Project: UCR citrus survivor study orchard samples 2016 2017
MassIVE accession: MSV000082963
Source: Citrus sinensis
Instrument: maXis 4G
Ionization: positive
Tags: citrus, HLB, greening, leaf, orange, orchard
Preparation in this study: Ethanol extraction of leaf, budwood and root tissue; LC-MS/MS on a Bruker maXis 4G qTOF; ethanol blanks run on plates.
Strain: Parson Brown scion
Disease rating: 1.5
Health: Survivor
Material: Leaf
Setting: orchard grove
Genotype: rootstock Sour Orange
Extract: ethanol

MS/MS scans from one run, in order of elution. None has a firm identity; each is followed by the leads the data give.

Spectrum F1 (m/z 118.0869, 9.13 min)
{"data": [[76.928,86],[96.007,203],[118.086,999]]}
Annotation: Ion formula C5H12NO2+; adduct and structure open.

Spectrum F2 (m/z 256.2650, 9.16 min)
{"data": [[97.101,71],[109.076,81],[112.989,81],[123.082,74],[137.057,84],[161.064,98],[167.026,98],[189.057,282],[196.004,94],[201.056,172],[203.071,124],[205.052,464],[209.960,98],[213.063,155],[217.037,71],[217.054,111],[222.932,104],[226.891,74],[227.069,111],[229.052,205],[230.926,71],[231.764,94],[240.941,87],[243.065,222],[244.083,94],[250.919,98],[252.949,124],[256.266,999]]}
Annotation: Formula: undetermined. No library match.

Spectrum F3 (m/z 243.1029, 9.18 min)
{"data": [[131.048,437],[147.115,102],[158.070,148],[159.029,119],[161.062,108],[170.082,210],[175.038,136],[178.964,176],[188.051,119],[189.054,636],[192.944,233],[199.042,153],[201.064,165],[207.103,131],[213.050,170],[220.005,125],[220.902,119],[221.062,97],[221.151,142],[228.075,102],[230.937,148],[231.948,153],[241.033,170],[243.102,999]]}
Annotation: Ion formula C15H15O3+; adduct and structure open. A better scan would help confirm this.

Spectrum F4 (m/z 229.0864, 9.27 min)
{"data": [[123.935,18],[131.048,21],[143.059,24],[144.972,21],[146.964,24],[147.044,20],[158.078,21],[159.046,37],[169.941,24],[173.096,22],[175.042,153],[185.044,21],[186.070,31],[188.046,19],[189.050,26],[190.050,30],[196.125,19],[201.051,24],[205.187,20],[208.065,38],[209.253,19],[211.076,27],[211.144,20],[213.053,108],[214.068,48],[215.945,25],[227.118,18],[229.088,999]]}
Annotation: Ion formula C14H13O3+; adduct and structure open.

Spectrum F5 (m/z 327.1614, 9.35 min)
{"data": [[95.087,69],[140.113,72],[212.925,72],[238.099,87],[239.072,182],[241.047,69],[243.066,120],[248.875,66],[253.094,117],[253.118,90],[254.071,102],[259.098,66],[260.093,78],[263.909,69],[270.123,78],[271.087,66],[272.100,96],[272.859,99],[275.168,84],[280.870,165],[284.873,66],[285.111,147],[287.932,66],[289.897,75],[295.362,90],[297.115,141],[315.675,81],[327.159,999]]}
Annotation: Tentative composition C20H23O4+. A better scan would help confirm this.

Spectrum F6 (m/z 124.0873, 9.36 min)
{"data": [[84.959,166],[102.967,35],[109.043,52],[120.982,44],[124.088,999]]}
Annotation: Tentative composition C6H10N3+. A better scan would help confirm this.

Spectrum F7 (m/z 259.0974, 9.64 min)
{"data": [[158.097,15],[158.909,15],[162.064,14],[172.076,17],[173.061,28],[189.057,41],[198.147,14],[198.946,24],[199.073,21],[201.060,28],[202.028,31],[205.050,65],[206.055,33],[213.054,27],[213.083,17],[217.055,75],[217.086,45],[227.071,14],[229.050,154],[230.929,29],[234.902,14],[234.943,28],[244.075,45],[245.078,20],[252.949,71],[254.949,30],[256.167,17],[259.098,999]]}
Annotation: Tentative composition C15H15O4+.

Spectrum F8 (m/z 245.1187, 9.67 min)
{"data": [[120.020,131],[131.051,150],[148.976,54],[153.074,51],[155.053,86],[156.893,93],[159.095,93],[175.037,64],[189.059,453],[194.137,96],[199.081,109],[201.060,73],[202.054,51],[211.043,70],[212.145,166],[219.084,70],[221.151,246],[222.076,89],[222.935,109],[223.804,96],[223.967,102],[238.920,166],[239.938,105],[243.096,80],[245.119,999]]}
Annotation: Tentative composition C15H17O3+. A better scan would help confirm this.

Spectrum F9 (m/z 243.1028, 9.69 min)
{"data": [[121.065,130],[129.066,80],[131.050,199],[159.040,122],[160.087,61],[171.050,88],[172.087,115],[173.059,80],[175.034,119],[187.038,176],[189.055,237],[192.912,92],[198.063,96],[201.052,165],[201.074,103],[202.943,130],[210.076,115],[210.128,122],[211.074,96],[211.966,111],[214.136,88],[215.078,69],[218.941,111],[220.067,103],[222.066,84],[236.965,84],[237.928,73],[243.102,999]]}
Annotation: Tentative composition C15H15O3+.

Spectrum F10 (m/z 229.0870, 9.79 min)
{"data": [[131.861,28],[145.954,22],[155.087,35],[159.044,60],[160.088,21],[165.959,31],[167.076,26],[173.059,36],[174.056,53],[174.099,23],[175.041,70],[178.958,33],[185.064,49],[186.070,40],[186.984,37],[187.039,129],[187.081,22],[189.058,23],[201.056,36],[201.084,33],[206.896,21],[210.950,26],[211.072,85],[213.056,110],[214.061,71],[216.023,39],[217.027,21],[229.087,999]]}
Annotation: Ion formula C14H13O3+; adduct and structure open.

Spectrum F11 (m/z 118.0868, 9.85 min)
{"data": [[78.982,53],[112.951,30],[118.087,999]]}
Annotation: Tentative composition C5H12NO2+. A better scan would help confirm this.

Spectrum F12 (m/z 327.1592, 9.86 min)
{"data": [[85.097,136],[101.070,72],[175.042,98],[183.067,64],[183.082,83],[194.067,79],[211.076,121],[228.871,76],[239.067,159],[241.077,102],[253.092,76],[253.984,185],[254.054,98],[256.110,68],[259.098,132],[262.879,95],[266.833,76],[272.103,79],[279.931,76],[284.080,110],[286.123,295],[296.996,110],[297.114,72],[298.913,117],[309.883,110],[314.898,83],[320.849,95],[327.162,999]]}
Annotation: Precursor loses C5H8 to 259.098. Formula: undetermined. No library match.

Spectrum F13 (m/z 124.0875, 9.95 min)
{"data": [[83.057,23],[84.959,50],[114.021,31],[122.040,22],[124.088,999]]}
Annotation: Tentative composition C6H10N3+. A better scan would help confirm this.

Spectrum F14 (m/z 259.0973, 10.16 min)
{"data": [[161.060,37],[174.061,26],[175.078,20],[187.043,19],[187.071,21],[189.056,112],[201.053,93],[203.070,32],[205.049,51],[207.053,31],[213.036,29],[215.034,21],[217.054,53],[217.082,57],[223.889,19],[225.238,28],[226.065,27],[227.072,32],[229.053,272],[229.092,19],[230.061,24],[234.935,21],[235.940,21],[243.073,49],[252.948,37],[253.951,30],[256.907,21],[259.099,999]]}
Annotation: Tentative composition C15H15O4+.

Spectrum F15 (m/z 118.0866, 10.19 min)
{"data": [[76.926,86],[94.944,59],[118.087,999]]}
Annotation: Ion formula C5H12NO2+; adduct and structure open. A better scan would help confirm this.

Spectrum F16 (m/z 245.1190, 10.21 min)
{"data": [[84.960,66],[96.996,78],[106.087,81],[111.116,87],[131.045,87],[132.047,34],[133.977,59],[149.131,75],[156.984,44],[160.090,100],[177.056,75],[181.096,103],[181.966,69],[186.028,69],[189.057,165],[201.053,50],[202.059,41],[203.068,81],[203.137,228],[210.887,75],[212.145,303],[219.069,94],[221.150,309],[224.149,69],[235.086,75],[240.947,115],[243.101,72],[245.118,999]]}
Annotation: Ion formula C15H17O3+; adduct and structure open. A better scan would help confirm this. Much of the strong signal is not assigned to this ion.

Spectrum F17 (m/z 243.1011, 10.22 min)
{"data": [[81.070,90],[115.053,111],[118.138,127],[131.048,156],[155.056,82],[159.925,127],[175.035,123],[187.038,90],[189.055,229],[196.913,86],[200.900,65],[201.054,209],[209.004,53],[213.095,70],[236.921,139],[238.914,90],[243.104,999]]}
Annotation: Precursor loses C3H6 to 201.054, C4H8 to 187.038. Formula candidates: C15H15O3+, score 0.64. If C15H15O3+: peaks explained: 201.054 C12H9O3+, 189.055 C11H9O3+, 187.038 C11H7O3+, 131.048 C9H7O+, 115.053 C9H7+, 81.070 C6H9+. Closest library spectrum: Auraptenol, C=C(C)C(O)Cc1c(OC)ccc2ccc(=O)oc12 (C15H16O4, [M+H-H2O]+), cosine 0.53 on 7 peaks; too weak to name it.

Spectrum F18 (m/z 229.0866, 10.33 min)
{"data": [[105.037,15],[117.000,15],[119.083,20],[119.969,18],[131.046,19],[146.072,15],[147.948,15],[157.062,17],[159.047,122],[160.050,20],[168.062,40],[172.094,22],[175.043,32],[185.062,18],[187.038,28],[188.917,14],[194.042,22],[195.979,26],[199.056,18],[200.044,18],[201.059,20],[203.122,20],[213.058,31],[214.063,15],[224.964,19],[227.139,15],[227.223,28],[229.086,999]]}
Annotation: Ion formula C14H13O3+; adduct and structure open. A better scan would help confirm this.

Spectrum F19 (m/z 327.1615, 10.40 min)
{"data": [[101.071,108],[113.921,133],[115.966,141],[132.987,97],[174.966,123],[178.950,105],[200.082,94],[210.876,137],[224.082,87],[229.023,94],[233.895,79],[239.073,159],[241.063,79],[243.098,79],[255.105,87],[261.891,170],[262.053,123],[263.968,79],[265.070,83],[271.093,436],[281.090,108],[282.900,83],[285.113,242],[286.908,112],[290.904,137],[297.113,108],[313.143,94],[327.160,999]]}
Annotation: Ion formula C20H23O4+; adduct and structure open. A better scan would help confirm this. Much of the strong signal is not assigned to this ion.
